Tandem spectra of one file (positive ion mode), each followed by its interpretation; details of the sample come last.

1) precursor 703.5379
strong (>30%): 544.509 [C36H66NO2+ (loss of C2H10NO5P)] 184.073 [C5H15NO4P+] 685.527 [C38H74N2O6P+ (loss of H2O)]
medium (5-30%): 562.518 [C36H68NO3+ (loss of C2H8NO4P)] 206.190 [C14H24N+]
weak (<5%): 125.001 189.165
Call: Tentative composition C38H76N2O7P+. Class: Organic phosphoric acids and derivatives. Estimated probability 0.84. It comes off at 6.3 min.

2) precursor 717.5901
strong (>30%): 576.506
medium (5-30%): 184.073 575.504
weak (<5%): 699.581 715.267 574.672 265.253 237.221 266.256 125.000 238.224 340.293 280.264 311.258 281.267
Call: Composition C40H82N2O6P+; not identified further. It comes off at 6.4 min.

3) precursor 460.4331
strong (>30%): 425.398 [C27H53O3+ (loss of H2O + NH3)]
medium (5-30%): 460.437 [C27H58NO4+ (precursor)] 443.412 117.055 [C5H9O3+]
weak (<5%): 71.088 57.071 85.103 57.037 141.166
Call: Likely formula C27H54O4 ([M+NH4]+, ion C27H58NO4+). Class: Glycerolipids. Estimated probability 0.78. It comes off at 6.6 min.

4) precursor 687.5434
strong (>30%): 528.515 [C36H66NO+ (loss of C2H10NO5P)] 687.545 [C38H76N2O6P+ (precursor)] 669.537 546.525 [C36H68NO2+ (loss of C2H8NO4P)] 206.191 [C14H24N+]
weak (<5%): 364.357 [C24H46NO+] 626.498 234.225 670.505 189.166
Call: Probably PE-Cer 36:2;O2, C38H75N2O6P, as [M+H]+. Estimated probability 0.75. It comes off at 6.6 min.

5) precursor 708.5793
strong (>30%): 708.578 [C42H78NO7+ (precursor)] 528.514 [C36H66NO+ (loss of C6H12O6)]
medium (5-30%): 206.190 [C14H24N+] 234.222 [C16H28N+] 546.526 [C36H68NO2+ (loss of C6H10O5)]
weak (<5%): 530.529 [C36H68NO+ (loss of C6H10O6)] 567.549 340.355 207.174 516.513
Call: Probably HexCer 36:2;O2, C42H79NO8, as [M+H-H2O]+. Estimated probability 0.76. It comes off at 6.7 min.

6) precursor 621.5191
strong (>30%): 621.524 [C37H69N2O5+ (precursor)] 604.495 [C37H66NO5+ (loss of NH3)]
medium (5-30%): 59.063 526.223 565.250 334.200 [C19H28NO4+]
weak (<5%): 509.180 453.124 223.051 231.070 604.534 603.584 556.282 290.217 279.098 538.266 288.206 191.109 509.210 335.171 397.071 335.189 288.190 271.216 591.367 556.271 453.143 380.272
Call: Tentative composition C37H69N2O5+. Estimated probability 0.54. It comes off at 6.7 min.

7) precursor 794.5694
strong (>30%): 794.568 [C45H81NO8P+ (precursor)]
medium (5-30%): 736.584 735.493 [C42H72O8P+ (loss of C3H9N)] 611.499
weak (<5%): 184.074 [C5H15NO4P+] 759.358 589.518 [C38H69O4+] 735.578 693.510 653.540 446.992 146.982 609.588 549.487 [C35H65O4+] 552.502 717.301
Call: Composition C45H81NO8P+; not identified further. Class: Glycerophospholipids. Estimated probability 0.91. It comes off at 6.8 min.

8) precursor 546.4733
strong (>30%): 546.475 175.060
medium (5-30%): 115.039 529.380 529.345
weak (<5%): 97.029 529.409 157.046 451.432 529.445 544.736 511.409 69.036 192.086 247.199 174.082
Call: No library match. No formula scored well. Small ions: 115.039 C5H7O3+, 97.029 C5H5O2+. It comes off at 6.8 min.

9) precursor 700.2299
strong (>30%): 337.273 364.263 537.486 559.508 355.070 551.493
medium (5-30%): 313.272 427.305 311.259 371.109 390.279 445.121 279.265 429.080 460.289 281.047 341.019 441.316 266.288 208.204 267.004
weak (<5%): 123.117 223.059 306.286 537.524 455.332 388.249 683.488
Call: Likely siloxane background ion. This scan alone may not settle the call. Estimated probability 0.91. It comes off at 6.8 min.

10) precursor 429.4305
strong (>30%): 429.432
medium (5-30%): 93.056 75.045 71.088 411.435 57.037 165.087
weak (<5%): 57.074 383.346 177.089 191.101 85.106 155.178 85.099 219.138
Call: Composition C27H57O3+; not identified further. This scan alone may not settle the call. It comes off at 6.9 min.

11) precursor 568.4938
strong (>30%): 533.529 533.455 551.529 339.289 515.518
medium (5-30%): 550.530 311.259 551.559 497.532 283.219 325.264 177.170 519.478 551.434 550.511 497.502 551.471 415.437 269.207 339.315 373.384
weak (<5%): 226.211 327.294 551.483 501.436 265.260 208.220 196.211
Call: Tentative composition C34H66NO5+. Much of the strong signal is not assigned to this ion. It comes off at 6.9 min.

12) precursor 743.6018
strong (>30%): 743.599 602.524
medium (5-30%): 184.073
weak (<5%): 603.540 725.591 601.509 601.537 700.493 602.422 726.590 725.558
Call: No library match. Ranked ion formulas (unconfirmed): C42H84N2O6P+ (score 0.46, explains 83%). It comes off at 6.9 min.

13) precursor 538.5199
strong (>30%): 520.508 [C34H66NO2+ (loss of H2O)] 208.205 [C14H26N+]
medium (5-30%): 538.519 [C34H68NO3+ (precursor)] 502.499 [C34H64NO+ (loss of 2 H2O)] 226.216 [C14H28NO+] 196.206 [C13H26N+] 490.497 [C33H64NO+ (loss of CH4O2)]
weak (<5%): 312.326 [C20H42NO+] 518.857
Call: Tentatively the lipid Cer 34:1;O2 (C34H67NO3, [M+H]+). Estimated probability 0.66. It comes off at 6.9 min.

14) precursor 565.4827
strong (>30%): 565.481 [C35H65O5+ (precursor)] 547.473 [C35H63O4+ (loss of H2O)] 311.259 [C19H35O3+]
medium (5-30%): 339.288 [C21H39O3+]
weak (<5%): 473.438 547.530 283.227 [C17H31O3+] 237.218 121.103 219.217 491.452 285.252 135.115 81.073
Call: Tentative composition C35H65O5+. It comes off at 7.0 min.

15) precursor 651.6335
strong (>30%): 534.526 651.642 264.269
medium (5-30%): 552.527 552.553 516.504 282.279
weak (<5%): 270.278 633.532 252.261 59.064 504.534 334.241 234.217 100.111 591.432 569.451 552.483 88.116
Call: Likely inorganic or metal-containing ion. Estimated probability 0.80. It comes off at 7.2 min.

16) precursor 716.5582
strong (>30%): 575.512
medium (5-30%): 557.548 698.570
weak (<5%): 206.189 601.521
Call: Tentative composition C40H79NO7P+. It comes off at 7.2 min.

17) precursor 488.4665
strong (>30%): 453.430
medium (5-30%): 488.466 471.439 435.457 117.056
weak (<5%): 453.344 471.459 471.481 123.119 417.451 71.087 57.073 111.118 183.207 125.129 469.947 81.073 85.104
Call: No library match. Ranked ion formulas (unconfirmed): C29H62NO4+ (score 0.74, explains 44%). Top candidate: [M+NH4]+ of C29H58O4. Assuming C29H62NO4+: fragments: 471.439 C29H59O4+, 453.430 C29H57O3+. Neutral losses: NH3 to 471.439, H2O + NH3 to 453.430. It comes off at 7.3 min.

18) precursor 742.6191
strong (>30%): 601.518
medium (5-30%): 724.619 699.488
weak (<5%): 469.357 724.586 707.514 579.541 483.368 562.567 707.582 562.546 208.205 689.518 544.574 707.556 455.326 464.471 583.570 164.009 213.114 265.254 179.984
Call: Tentative composition C43H84NO8+. It comes off at 7.3 min.

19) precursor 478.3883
strong (>30%): 88.113 [C5H14N+] 478.388 [C29H52NO4+ (precursor)]
weak (<5%): 88.080 460.469
Call: Tentative composition C29H52NO4+. Class: Steroids and steroid derivatives. Estimated probability 0.67. It comes off at 7.3 min.

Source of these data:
This injection: method: QTOF positive mode; run type: pooled QC
Data set: Metabolomics Workbench ST000722 - GNPS - Metabolomics of Diapause in Aedes albopictus
Keywords: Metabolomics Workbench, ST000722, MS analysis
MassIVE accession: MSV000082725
